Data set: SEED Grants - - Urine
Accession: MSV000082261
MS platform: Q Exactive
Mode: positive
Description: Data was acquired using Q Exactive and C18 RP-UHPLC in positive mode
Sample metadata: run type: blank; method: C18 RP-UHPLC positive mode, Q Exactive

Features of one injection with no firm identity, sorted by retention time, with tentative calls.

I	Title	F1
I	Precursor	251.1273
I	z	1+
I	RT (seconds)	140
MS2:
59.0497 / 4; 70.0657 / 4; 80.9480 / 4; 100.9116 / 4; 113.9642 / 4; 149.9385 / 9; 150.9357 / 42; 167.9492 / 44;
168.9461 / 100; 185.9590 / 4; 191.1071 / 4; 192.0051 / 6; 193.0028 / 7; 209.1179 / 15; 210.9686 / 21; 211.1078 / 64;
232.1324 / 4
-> Best ion formula, uncertain: C14H19O4+. This spectrum alone may not be enough to confirm it. Much of the strong signal is not assigned to this ion.

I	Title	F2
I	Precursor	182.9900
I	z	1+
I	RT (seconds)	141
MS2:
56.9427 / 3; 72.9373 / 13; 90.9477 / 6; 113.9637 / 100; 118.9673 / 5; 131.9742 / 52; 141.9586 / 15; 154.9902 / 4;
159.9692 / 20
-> Likely inorganic or metal-containing ion.

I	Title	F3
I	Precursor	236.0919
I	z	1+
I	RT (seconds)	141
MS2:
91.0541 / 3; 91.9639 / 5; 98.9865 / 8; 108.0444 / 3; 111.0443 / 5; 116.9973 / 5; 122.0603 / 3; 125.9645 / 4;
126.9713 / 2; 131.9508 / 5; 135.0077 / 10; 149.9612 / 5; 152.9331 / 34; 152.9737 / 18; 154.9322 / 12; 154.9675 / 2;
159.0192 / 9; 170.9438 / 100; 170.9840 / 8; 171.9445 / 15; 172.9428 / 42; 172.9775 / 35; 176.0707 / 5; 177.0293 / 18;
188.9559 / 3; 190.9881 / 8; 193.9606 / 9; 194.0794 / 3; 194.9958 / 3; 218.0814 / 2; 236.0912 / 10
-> Likely inorganic or metal-containing ion.

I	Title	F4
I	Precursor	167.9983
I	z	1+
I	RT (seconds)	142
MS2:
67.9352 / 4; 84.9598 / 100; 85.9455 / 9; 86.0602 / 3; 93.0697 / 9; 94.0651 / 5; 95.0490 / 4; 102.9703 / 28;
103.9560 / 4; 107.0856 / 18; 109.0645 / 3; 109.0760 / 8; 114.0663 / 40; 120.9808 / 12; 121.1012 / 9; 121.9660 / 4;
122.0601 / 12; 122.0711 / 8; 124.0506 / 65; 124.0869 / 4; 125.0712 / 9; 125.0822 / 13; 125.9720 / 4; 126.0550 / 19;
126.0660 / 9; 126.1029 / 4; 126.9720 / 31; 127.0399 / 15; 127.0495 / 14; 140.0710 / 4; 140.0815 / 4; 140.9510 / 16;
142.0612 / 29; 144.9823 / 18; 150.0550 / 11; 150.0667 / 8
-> Likely inorganic or metal-containing ion. A better scan would help confirm this.

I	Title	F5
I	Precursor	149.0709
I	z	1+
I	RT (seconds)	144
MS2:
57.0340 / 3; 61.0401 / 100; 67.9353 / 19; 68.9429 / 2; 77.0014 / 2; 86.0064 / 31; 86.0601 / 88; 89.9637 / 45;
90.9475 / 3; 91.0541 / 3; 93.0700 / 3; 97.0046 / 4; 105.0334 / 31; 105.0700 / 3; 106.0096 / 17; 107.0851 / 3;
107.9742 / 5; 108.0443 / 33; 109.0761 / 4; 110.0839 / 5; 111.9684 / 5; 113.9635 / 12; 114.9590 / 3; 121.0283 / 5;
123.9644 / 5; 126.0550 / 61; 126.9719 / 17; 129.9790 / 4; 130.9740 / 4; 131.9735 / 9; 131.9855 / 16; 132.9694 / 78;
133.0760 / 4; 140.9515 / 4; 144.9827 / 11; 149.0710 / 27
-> Best ion formula, uncertain: C8H9N2O+.

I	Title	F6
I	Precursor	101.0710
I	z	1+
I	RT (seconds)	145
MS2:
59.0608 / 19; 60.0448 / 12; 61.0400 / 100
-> Best ion formula, uncertain: C4H9N2O+.
Peak formulas, by exact mass: 59.0608 = C2H7N2+ (C2H2O lost) | 60.0448 = C2H6NO+ (C2H3N lost)

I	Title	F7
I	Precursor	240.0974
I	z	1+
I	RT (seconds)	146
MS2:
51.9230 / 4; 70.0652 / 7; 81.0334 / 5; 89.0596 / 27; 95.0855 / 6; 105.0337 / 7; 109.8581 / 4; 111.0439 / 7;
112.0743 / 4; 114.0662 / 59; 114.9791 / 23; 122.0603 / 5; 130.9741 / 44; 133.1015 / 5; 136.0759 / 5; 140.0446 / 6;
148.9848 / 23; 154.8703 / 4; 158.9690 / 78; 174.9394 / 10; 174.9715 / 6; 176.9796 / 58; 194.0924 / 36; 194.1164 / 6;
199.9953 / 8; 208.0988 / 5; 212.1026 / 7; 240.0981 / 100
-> Best ion formula, uncertain: C10H14N3O4+. This spectrum alone may not be enough to confirm it.

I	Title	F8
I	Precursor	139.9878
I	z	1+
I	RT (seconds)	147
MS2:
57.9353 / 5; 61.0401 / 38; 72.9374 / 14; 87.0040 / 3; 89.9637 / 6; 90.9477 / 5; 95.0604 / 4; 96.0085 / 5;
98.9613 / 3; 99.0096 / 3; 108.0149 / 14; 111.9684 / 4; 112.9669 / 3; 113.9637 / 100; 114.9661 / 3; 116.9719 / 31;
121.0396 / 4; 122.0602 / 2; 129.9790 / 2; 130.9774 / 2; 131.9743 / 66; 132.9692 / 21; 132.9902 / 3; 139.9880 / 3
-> Likely inorganic or metal-containing ion. A better scan would help confirm this.

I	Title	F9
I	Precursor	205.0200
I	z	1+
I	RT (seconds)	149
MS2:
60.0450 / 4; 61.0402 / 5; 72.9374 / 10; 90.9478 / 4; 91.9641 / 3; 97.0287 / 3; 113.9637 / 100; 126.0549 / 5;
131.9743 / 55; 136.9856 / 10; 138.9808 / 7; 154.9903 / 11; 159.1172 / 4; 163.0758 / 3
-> Likely inorganic or metal-containing ion.

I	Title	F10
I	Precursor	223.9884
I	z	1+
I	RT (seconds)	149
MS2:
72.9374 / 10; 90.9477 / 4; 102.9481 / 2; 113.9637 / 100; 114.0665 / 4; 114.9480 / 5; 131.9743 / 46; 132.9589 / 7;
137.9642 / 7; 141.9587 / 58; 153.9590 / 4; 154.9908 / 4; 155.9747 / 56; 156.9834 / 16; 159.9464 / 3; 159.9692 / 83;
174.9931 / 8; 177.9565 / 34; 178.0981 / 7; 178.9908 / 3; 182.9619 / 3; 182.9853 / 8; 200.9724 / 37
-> Likely inorganic or metal-containing ion.

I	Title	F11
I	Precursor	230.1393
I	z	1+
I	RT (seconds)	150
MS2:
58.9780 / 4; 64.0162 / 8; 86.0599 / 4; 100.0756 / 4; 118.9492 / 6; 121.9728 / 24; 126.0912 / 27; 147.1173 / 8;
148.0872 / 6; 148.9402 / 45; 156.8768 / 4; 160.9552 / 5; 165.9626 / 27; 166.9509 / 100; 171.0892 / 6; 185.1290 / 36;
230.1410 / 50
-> By mass alone: 126.0912 C7H12NO+.

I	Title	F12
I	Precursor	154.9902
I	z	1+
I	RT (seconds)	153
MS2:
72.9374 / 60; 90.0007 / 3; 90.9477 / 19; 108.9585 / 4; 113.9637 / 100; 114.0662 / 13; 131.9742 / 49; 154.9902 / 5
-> Likely inorganic or metal-containing ion.

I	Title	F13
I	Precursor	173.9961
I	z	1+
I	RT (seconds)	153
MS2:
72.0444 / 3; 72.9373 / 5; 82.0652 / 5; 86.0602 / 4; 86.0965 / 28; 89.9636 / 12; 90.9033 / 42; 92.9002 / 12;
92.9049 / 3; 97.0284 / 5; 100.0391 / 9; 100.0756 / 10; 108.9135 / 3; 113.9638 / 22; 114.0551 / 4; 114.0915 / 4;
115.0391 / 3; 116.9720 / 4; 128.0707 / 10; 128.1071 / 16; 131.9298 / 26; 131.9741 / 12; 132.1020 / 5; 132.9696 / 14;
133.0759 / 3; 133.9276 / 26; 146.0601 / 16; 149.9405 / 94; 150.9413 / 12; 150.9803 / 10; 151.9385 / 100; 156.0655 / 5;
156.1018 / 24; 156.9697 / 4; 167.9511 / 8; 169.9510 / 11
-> Unknown.

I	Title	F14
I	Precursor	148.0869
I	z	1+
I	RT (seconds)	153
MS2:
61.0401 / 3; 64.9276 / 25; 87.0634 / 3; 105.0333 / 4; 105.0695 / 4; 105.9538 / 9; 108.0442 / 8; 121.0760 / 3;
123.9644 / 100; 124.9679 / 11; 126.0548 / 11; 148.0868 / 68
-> Best ion formula, uncertain: C8H10N3+. This spectrum alone may not be enough to confirm it. Much of the strong signal is not assigned to this ion.

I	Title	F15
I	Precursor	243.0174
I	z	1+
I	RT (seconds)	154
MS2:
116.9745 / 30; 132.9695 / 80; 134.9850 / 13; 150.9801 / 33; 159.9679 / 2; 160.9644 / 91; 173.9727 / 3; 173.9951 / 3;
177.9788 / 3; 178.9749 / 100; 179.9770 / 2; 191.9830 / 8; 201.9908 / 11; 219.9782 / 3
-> Likely inorganic or metal-containing ion.

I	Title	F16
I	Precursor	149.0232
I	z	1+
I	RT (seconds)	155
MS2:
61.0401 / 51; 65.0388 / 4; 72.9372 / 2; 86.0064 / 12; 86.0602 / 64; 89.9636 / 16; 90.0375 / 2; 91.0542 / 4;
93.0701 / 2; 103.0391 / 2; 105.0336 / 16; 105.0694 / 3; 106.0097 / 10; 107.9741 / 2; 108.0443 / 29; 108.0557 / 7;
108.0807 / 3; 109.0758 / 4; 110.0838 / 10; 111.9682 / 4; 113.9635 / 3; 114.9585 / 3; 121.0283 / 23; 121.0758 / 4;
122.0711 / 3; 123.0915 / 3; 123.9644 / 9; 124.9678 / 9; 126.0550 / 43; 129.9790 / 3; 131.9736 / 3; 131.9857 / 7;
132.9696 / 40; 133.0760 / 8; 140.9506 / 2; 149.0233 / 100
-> Best ion formula, uncertain: C8H5O3+. This spectrum alone may not be enough to confirm it.
